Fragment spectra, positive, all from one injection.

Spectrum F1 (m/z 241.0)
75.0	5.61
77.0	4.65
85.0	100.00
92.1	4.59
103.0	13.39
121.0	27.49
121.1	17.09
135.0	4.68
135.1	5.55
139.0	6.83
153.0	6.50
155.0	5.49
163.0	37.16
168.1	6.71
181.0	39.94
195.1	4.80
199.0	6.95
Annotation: Likely inorganic or metal-containing ion. Observed at 3.1 min.

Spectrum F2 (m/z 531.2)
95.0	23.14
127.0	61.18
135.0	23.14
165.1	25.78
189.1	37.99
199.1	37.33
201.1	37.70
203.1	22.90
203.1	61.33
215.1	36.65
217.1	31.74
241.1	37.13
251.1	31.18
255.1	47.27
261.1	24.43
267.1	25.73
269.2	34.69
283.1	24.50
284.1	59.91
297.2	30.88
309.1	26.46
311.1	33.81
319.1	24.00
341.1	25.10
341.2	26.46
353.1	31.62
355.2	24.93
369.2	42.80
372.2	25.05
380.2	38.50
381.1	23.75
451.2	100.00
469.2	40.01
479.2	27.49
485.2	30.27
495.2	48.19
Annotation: Ion formula probably C28H35O10+. This scan alone may not settle the call. Observed at 3.1 min.
Chance of each structure for C28H34O10 [M+H]+: COC(=O)CC1C2(C)C3=C(C)C(C4=CC(O)OC4=O)CC3OC2C(O)C2C(C)(C(=O)OC)C=CC(=O)C21C 12%; COC(=O)CC1C2(C)C3=C(C)C(C4=CC(=O)OC4O)CC3OC2C(O)C2C(C)(C(=O)OC)C=CC(=O)C21C 10%; something else 78%

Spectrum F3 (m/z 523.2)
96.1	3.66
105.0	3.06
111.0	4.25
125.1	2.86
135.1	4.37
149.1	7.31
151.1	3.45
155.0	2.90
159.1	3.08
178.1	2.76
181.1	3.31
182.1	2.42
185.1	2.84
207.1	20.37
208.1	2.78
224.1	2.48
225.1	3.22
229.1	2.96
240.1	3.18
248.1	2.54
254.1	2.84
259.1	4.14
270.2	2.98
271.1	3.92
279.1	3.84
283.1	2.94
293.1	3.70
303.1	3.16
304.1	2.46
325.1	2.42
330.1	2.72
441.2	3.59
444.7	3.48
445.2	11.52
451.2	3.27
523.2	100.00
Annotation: Ion formula probably C27H32NaO9+. This ion alone may not settle the call. Observed at 3.2 min.

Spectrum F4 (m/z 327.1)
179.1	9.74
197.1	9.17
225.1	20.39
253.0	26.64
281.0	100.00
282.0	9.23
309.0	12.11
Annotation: Ion formula probably C17H11O7+. Observed at 3.4 min.
Chance of each structure for C17H10O7 [M+H]+: Austocystin F, O=c1c2c(O)cccc2oc2cc3c(c(O)c12)C1(O)C=COC1O3 11%; something else 89%

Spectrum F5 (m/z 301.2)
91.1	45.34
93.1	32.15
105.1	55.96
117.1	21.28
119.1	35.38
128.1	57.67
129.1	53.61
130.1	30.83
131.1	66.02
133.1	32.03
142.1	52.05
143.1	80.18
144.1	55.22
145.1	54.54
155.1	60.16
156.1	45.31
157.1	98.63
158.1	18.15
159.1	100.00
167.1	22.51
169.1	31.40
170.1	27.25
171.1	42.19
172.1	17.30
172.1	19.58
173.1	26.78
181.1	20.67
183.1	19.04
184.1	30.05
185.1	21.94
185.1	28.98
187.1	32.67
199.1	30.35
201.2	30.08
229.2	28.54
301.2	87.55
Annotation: Ion formula probably C19H25O3+. Observed at 3.6 min.

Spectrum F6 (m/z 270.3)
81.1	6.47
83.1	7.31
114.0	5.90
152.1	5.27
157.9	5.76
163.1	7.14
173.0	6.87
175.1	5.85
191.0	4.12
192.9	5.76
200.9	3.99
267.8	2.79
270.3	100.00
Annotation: Ion formula probably C18H40N+. This scan alone may not settle the call. Observed at 4.1 min.

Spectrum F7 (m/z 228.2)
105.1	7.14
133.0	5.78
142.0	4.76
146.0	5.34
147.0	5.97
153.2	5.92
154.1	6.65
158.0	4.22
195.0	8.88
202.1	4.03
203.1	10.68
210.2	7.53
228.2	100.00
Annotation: Ion formula probably C14H30NO+. This scan alone may not settle the call. Observed at 4.7 min.

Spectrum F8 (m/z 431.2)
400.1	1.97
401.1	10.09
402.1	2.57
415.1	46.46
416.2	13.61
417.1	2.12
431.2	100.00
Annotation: [M+H]+ of C26H26N2O2S; best candidate, uncertain: CC(C)(C)c1ccc2oc(-c3ccc(-c4nc5cc(C(C)(C)C)ccc5o4)s3)nc2c1. Likely class: Benzoxazoles. Observed at 5.3 min.
Chance of each structure for C26H26N2O2S [M+H]+: CC(C)(C)c1ccc2oc(-c3ccc(-c4nc5cc(C(C)(C)C)ccc5o4)s3)nc2c1 57%; CC1(C)CCN2CCC(C)(C)c3c2c1cc1cc(-c2nc4ccccc4s2)c(=O)oc31 5%; something else 38%

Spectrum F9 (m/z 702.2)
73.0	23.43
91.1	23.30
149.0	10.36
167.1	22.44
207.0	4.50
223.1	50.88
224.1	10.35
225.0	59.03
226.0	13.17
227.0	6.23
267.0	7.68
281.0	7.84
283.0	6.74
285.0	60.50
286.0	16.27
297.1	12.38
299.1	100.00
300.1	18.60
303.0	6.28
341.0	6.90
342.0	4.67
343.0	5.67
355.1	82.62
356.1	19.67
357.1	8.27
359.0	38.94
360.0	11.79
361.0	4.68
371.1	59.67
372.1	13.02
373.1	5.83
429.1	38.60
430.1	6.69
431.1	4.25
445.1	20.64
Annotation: Likely siloxane background ion. Observed at 5.4 min.

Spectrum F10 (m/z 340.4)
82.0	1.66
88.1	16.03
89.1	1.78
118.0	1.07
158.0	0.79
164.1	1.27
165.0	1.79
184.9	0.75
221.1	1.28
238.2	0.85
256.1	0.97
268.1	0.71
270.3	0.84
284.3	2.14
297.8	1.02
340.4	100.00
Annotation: Ion formula probably C22H46NO+. This scan alone may not settle the call. Observed at 5.5 min.

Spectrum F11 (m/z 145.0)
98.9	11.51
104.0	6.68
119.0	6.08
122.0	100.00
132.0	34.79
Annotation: Ion formula probably C5H2N2NaS+. This scan alone may not settle the call. Observed at 6.3 min.

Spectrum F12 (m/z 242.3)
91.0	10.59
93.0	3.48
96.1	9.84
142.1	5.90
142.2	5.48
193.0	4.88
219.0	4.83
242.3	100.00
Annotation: Ion formula probably C16H36N+. This scan alone may not settle the call. Observed at 7.8 min.

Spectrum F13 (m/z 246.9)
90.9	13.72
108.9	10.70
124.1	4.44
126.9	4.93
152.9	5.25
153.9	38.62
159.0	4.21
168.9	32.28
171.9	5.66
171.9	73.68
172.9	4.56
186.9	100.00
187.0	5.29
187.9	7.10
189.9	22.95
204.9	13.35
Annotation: Likely inorganic or metal-containing ion. Observed at 7.9 min.

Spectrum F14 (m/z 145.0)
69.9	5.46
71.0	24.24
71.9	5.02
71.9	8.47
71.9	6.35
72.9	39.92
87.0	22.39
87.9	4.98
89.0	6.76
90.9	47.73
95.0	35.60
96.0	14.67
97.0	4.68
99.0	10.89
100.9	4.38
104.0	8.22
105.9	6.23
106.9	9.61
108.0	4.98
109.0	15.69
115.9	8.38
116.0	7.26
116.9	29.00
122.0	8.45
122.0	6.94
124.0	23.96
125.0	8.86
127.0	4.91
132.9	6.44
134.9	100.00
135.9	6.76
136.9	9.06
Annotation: Likely inorganic or metal-containing ion. Observed at 8.0 min.

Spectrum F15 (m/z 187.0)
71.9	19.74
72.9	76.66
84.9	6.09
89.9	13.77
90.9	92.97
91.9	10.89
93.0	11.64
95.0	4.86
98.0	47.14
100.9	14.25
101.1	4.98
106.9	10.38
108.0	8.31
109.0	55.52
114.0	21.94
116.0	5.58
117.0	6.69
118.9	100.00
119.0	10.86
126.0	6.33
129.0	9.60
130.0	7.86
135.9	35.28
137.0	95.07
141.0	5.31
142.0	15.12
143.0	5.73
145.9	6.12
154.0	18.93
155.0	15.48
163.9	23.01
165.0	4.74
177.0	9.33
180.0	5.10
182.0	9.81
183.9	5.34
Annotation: Likely inorganic or metal-containing ion. This scan alone may not settle the call. Observed at 8.0 min.

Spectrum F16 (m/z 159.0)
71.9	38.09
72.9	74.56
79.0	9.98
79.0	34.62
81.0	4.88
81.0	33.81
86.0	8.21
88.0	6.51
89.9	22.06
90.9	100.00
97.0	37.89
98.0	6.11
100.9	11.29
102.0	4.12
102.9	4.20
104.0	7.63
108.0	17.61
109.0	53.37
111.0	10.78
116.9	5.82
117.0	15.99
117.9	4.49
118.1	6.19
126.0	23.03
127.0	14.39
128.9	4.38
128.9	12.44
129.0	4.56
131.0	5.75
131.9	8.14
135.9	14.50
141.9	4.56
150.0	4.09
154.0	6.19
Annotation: Likely inorganic or metal-containing ion. Observed at 8.1 min.

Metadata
Acquired on: Maxis II HD Bruker q-TOF
Run type: standard
Data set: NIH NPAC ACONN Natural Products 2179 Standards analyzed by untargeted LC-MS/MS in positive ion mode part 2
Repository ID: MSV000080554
